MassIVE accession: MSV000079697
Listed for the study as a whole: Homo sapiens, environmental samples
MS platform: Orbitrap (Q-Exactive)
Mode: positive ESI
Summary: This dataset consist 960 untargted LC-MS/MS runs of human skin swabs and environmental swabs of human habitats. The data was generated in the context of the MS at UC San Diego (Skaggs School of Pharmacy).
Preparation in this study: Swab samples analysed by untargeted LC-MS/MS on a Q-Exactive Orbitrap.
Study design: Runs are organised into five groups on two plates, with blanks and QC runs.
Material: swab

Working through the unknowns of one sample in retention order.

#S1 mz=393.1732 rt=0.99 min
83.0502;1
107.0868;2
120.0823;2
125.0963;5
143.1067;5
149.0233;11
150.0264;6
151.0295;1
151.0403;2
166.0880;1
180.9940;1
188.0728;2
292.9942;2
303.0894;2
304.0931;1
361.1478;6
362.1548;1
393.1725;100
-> Mass differences fit CH4O to 361.1478. By mass alone: 143.1067 C8H15O2+, 125.0963 C8H13O+. Formula: undetermined. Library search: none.

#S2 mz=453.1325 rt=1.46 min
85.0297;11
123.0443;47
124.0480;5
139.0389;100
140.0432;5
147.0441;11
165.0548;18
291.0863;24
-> By mass alone: 139.0389 C7H7O3+, 123.0443 C7H7O2+. Formula: undetermined. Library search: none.

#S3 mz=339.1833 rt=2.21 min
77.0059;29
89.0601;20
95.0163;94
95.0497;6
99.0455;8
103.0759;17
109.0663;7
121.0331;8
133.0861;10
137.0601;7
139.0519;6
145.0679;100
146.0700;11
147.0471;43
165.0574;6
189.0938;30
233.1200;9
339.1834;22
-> By mass alone: 133.0861 C6H13O3+, 103.0759 C5H11O2+, 95.0497 C6H7O+, 89.0601 C4H9O2+. Commonly read as 89.0601 (polyethylene glycol unit), though other structures fit. Candidate ion formulas, none certain: C15H31O6S+, score 0.47. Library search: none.

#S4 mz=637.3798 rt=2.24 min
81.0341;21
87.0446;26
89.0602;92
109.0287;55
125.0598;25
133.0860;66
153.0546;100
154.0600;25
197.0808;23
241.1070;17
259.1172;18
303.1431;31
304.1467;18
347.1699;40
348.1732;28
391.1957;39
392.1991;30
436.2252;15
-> By mass alone: 133.0860 C6H13O3+, 125.0598 C7H9O2+, 109.0287 C6H5O2+, 89.0602 C4H9O2+, 87.0446 C4H7O2+, 81.0341 C5H5O+. Commonly read as 133.0860 (polyethylene glycol unit), 89.0602 (polyethylene glycol unit), though other structures fit. Formula: undetermined. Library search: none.

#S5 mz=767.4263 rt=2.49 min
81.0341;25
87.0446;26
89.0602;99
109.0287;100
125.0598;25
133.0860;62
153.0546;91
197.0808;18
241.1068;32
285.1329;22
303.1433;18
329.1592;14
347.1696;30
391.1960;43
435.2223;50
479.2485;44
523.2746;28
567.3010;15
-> By mass alone: 133.0860 C6H13O3+, 125.0598 C7H9O2+, 109.0287 C6H5O2+, 89.0602 C4H9O2+, 87.0446 C4H7O2+, 81.0341 C5H5O+. Commonly read as 133.0860 (polyethylene glycol unit), 89.0602 (polyethylene glycol unit), though other structures fit. Formula: undetermined. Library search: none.

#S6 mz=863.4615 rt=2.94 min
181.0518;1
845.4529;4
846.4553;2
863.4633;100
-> Best ion formula, uncertain: C37H76KO19+. This ion alone may not settle the call. (p = 0.67).
Peak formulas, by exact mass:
863.4633 C37H76KO19+ (precursor)
845.4529 C37H74KO18+ (loss of H2O)

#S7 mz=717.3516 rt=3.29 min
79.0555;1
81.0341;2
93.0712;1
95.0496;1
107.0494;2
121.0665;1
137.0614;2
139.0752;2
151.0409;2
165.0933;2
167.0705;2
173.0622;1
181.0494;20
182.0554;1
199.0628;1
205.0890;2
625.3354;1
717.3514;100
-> By mass alone: 107.0494 C7H7O+, 95.0496 C6H7O+, 81.0341 C5H5O+. Formula: undetermined. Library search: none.

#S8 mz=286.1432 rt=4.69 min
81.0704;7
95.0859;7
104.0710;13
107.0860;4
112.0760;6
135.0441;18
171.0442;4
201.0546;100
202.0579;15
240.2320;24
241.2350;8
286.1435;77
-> [M+H]+ of C17H19NO3; probably Piperine, O=C(C=CC=Cc1ccc2c(c1)OCO2)N1CCCCC1 or a near isomer. Class: Benzodioxoles. (p = 0.87).
Peak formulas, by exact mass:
286.1435 C17H20NO3+ (precursor)
201.0546 C12H9O3+ (loss of C5H11N)
171.0442 C11H7O2+ (loss of C6H13NO)
135.0441 C8H7O2+ (loss of C9H13NO)
112.0760 C6H10NO+ (loss of C11H10O2)
107.0860 C8H11+ (loss of C9H9NO3)
104.0710 C4H10NO2+ (loss of C13H10O)
95.0859 C7H11+ (loss of C10H9NO3)
81.0704 C6H9+
Candidates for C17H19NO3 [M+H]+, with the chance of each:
Piperine, O=C(C=CC=Cc1ccc2c(c1)OCO2)N1CCCCC1: 0.48
something else: 0.52

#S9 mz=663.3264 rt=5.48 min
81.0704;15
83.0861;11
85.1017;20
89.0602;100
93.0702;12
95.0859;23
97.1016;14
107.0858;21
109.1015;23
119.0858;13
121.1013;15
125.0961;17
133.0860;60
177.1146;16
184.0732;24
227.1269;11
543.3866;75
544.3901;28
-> By mass alone: 133.0860 C6H13O3+, 125.0961 C8H13O+, 121.1013 C9H13+, 119.0858 C9H11+, 109.1015 C8H13+, 107.0858 C8H11+, 97.1016 C7H13+, 95.0859 C7H11+, 93.0702 C7H9+, 89.0602 C4H9O2+, 85.1017 C6H13+, 83.0861 C6H11+, 81.0704 C6H9+. Commonly read as 133.0860 (polyethylene glycol unit), 89.0602 (polyethylene glycol unit), though other structures fit. Formula: undetermined. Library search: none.

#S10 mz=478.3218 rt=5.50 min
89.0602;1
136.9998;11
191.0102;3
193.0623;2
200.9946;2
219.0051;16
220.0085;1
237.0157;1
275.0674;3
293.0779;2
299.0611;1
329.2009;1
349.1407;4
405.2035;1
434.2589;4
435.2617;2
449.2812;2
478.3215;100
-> By mass alone: 89.0602 C4H9O2+. Formula: undetermined. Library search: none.

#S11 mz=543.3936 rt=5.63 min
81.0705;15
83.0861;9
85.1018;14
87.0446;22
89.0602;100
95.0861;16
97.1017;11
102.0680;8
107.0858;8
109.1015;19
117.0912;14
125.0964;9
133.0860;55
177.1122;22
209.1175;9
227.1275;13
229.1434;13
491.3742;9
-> By mass alone: 133.0860 C6H13O3+, 125.0964 C8H13O+, 117.0912 C6H13O2+, 109.1015 C8H13+, 107.0858 C8H11+, 97.1017 C7H13+, 95.0861 C7H11+, 89.0602 C4H9O2+, 87.0446 C4H7O2+, 85.1018 C6H13+, 83.0861 C6H11+, 81.0705 C6H9+. Commonly read as 133.0860 (polyethylene glycol unit), 89.0602 (polyethylene glycol unit), though other structures fit. Formula: undetermined. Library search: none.

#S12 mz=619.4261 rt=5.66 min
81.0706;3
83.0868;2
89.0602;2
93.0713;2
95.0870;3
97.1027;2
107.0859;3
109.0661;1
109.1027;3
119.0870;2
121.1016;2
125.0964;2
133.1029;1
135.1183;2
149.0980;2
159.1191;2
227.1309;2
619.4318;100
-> By mass alone: 125.0964 C8H13O+, 121.1016 C9H13+, 107.0859 C8H11+, 89.0602 C4H9O2+, 81.0706 C6H9+. Commonly read as 89.0602 (polyethylene glycol unit), though other structures fit. Formula: undetermined. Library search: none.

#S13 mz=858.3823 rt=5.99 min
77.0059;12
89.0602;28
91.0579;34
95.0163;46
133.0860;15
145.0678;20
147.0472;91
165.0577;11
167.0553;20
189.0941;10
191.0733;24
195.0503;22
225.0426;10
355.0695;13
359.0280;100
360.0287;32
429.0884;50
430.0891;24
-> By mass alone: 133.0860 C6H13O3+, 89.0602 C4H9O2+. Commonly read as 133.0860 (polyethylene glycol unit), 89.0602 (polyethylene glycol unit), though other structures fit. Formula: undetermined. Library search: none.

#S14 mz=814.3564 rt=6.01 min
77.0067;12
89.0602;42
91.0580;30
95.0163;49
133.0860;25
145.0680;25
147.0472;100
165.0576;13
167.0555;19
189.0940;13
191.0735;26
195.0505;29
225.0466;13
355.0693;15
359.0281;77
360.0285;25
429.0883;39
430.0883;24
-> By mass alone: 133.0860 C6H13O3+, 89.0602 C4H9O2+. Commonly read as 133.0860 (polyethylene glycol unit), 89.0602 (polyethylene glycol unit), though other structures fit. Formula: undetermined. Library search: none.

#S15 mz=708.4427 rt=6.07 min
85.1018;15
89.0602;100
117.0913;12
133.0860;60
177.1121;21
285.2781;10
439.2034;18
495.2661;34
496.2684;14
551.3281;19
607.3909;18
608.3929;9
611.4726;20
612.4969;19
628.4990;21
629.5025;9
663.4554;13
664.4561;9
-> By mass alone: 133.0860 C6H13O3+, 117.0913 C6H13O2+, 89.0602 C4H9O2+, 85.1018 C6H13+. Commonly read as 133.0860 (polyethylene glycol unit), 89.0602 (polyethylene glycol unit), though other structures fit. Candidate ion formulas, none certain: C35H67NO11P+, score 0.20. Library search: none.

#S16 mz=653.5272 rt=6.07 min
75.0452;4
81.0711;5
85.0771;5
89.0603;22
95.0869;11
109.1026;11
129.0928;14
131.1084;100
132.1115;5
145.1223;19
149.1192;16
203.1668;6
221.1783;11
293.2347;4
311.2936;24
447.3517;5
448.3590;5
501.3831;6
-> By mass alone: 145.1223 C8H17O2+, 89.0603 C4H9O2+. Commonly read as 89.0603 (polyethylene glycol unit), though other structures fit. Formula: undetermined. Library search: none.

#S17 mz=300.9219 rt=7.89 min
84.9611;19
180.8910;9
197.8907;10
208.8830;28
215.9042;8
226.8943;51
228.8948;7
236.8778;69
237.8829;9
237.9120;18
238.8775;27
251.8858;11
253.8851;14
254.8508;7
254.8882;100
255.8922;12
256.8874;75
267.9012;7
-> Likely inorganic or metal-containing ion. (p = 0.80)
